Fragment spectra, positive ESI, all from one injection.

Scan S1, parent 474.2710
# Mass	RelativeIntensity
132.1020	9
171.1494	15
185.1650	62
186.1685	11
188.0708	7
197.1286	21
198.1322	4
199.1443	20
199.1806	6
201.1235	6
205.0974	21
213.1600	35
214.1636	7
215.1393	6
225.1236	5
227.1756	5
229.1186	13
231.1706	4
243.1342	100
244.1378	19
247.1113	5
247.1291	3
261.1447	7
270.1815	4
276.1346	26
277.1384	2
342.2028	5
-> Tentative composition C24H36N5O5+. Elutes at 2.9 min.

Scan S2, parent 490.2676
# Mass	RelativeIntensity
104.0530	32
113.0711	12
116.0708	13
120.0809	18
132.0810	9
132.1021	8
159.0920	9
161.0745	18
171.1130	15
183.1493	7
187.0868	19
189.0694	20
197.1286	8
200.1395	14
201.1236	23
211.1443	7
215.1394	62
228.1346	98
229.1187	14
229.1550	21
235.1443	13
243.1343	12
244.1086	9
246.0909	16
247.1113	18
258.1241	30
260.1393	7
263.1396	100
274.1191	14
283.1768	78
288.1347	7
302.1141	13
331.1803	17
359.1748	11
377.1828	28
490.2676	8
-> By mass alone: 171.1130 C8H15N2O2+, 159.0920 C10H11N2+, 120.0809 C8H10N+, 116.0708 C5H10NO2+, 113.0711 C5H9N2O+. Possible markers: 120.0809 (phenylalanine immonium). Elutes at 2.9 min.

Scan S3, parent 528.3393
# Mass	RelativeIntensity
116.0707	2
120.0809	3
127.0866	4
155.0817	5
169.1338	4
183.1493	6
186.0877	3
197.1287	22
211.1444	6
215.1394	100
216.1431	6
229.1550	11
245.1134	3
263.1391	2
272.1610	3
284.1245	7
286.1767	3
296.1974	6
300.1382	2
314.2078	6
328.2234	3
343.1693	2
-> Tentative composition C25H46N5O7+. Elutes at 2.9 min.

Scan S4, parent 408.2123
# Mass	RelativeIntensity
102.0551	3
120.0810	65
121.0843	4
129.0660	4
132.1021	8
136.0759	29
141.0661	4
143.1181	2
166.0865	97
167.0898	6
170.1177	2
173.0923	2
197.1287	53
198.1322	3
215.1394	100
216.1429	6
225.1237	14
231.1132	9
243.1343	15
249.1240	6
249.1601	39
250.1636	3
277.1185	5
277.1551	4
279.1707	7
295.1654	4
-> Peaks explained: 215.1394 C10H19N2O3+, 166.0865 C9H12NO2+. Tentatively Glu-Leu-Phe, CC(C)CC(NC(=O)C(N)CCC(=O)O)C(=O)NC(Cc1ccccc1)C(=O)O or a related isomer (C20H29N3O6, [M+H]+). Elutes at 2.9 min.
Candidates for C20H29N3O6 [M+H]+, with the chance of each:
  Glu-Leu-Phe, CC(C)CC(NC(=O)C(N)CCC(=O)O)C(=O)NC(Cc1ccccc1)C(=O)O 0.27
  not listed 0.73

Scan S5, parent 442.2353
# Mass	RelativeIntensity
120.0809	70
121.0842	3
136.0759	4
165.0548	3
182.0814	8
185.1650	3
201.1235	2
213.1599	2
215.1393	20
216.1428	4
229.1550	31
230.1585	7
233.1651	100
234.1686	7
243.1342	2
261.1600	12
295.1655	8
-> Assigned ions: 233.1651 C14H21N2O+, 120.0809 C8H10N+. Tentative composition C24H32N3O5+. Elutes at 2.9 min.

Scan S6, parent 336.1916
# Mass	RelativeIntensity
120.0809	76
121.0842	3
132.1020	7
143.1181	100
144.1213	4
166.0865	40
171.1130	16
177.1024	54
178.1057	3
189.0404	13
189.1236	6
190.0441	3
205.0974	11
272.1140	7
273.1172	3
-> Tentatively Gly-Leu-Phe, CC(C)CC(NC(=O)CN)C(=O)NC(Cc1ccccc1)C(=O)O or a related isomer (C17H25N3O4, [M+H]+). Elutes at 2.9 min.
Candidates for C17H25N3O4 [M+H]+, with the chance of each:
  Gly-Leu-Phe, CC(C)CC(NC(=O)CN)C(=O)NC(Cc1ccccc1)C(=O)O 0.29
  Gly-Phe-Leu, CC(C)CC(NC(=O)C(Cc1ccccc1)NC(=O)CN)C(=O)O 0.05
  Gly-Phe-Ile, CCC(C)C(NC(=O)C(Cc1ccccc1)NC(=O)CN)C(=O)O 0.05
  Gly-Ile-Phe, CCC(C)C(NC(=O)CN)C(=O)NC(Cc1ccccc1)C(=O)O 0.05
  not listed 0.56

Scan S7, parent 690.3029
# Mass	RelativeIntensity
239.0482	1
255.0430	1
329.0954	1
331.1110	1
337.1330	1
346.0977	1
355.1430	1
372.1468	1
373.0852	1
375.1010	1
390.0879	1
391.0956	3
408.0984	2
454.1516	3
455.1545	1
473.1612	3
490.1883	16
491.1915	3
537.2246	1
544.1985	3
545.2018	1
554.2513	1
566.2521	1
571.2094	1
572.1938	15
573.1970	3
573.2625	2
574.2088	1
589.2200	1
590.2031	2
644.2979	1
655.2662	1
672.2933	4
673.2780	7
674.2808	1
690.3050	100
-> Precursor loses NH3 to 673.2780, H2O to 672.2933. Elutes at 3.0 min.

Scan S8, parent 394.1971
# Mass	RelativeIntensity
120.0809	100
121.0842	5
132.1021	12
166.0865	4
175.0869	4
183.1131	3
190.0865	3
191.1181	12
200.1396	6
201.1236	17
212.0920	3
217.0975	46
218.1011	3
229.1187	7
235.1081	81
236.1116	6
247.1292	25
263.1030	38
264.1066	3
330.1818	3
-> Precursor loses C8H13NO5 to 191.1181. Ion C19H28N3O6+, likely [M+H]+ of C19H27N3O6; structure open. Elutes at 3.0 min.
Candidates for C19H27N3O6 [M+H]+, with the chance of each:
  Phe-Asp-Ile, CCC(C)C(NC(=O)C(CC(=O)O)NC(=O)C(N)Cc1ccccc1)C(=O)O 0.19
  Phe-Asp-Leu, CC(C)CC(NC(=O)C(CC(=O)O)NC(=O)C(N)Cc1ccccc1)C(=O)O 0.13
  not listed 0.68

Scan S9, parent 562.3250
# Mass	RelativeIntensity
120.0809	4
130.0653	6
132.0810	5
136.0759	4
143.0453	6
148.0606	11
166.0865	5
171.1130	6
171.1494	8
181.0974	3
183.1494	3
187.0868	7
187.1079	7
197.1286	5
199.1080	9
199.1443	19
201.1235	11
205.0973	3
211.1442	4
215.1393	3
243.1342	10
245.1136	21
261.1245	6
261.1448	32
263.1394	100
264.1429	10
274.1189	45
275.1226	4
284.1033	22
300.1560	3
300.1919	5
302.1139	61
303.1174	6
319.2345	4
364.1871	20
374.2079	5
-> Tentative composition C28H44N5O7+. Elutes at 3.0 min.

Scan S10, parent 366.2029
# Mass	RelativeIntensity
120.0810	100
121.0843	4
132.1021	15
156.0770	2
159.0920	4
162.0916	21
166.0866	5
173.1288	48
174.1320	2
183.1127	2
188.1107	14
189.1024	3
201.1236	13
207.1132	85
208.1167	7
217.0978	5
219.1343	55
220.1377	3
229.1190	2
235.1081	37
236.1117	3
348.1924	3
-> Ion C18H28N3O5+, likely [M+H]+ of C18H27N3O5; structure open. Likely class: Polypeptides. Elutes at 3.0 min.
Candidates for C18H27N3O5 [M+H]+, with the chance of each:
  Phe-Ser-Leu, CC(C)CC(NC(=O)C(CO)NC(=O)C(N)Cc1ccccc1)C(=O)O 0.30
  Phe-Ser-Ile, CCC(C)C(NC(=O)C(CO)NC(=O)C(N)Cc1ccccc1)C(=O)O 0.07
  not listed 0.63

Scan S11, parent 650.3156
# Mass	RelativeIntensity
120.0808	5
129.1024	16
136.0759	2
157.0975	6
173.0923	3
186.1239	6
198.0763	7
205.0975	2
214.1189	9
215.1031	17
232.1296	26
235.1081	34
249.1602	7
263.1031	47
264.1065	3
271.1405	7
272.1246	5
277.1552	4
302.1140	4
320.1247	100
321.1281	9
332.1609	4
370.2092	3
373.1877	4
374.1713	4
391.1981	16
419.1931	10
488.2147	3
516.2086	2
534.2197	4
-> By mass alone: 157.0975 C7H13N2O2+, 129.1024 C6H13N2O+, 120.0808 C8H10N+. Tentative formulas, best first: C29H44N7O10+ (score 0.09, explains 100%). Elutes at 3.0 min.

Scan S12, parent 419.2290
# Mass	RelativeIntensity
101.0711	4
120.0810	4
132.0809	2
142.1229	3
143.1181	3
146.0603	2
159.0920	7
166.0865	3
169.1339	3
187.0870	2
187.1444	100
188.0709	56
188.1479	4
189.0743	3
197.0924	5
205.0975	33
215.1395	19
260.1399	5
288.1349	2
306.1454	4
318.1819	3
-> Ion C21H31N4O5+, likely [M+H]+ of C21H30N4O5; structure open. Elutes at 3.0 min.
Candidates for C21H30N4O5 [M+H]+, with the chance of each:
  CC(C)CC(NC(=O)C(N)C(C)O)C(=O)NC(Cc1c[nH]c2ccccc12)C(=O)O 0.06
  CCC(C)C(NC(=O)C(N)C(C)O)C(=O)NC(Cc1c[nH]c2ccccc12)C(=O)O 0.05
  not listed 0.89

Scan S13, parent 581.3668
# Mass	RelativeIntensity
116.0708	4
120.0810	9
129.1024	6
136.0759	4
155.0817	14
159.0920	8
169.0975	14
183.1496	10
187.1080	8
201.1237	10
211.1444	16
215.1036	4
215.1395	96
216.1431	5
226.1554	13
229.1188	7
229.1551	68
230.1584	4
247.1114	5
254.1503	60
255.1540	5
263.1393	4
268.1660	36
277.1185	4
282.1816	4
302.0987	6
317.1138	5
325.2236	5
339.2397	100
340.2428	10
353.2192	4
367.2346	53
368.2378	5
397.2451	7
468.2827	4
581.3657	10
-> Tentative formulas, best first: C28H49N6O7+ (score 0.58, explains 100%). The first would be C28H48N6O7 as [M+H]+. Under C28H49N6O7+: assigned ions: 367.2346 C18H31N4O4+, 339.2397 C17H31N4O3+, 268.1660 C13H22N3O3+, 254.1503 C12H20N3O3+, 229.1551 C11H21N2O3+, 215.1395 C10H19N2O3+. Elutes at 3.0 min.

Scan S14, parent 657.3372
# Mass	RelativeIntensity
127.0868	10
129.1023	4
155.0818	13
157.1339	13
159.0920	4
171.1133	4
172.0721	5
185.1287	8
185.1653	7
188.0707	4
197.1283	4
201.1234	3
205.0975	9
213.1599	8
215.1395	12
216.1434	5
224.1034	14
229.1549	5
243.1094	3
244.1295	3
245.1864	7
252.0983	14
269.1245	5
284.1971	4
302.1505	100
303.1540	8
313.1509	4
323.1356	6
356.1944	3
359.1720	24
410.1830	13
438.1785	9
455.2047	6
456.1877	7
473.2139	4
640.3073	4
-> By mass alone: 157.1339 C8H17N2O+, 155.0818 C7H11N2O2+, 127.0868 C6H11N2O+. Elutes at 3.0 min.

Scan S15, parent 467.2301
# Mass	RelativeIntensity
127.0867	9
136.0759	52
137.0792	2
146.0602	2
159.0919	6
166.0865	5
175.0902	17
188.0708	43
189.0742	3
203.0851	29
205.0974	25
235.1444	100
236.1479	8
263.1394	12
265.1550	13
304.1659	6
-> By mass alone: 166.0865 C9H12NO2+, 159.0919 C10H11N2+, 136.0759 C8H10NO+, 127.0867 C6H11N2O+. Possible markers: 136.0759 (tyrosine immonium). Tentative formulas, best first: C25H31N4O5+ (score 0.13, explains 94%). Elutes at 3.1 min.

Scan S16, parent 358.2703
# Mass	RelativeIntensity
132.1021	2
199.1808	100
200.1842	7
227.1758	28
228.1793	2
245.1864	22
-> Ion C18H36N3O4+, likely [M+H]+ of C18H35N3O4; structure open. Elutes at 3.1 min.
Candidates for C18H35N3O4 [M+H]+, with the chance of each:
  Leu-leu-leu, CC(C)CC(N)C(=O)NC(CC(C)C)C(=O)NC(CC(C)C)C(=O)O 0.17
  Ile-Ile-Ile, CCC(C)C(N)C(=O)NC(C(=O)NC(C(=O)O)C(C)CC)C(C)CC 0.03
  not listed 0.80

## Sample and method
Organism: Streptomyces sp.
Instrument: Q Exactive
Sample metadata: medium: ISP-2 agar; method: C18 reversed phase, positive mode DDA, Q Exactive; material: culture extract; extract: methanol; time: 14 days
Project: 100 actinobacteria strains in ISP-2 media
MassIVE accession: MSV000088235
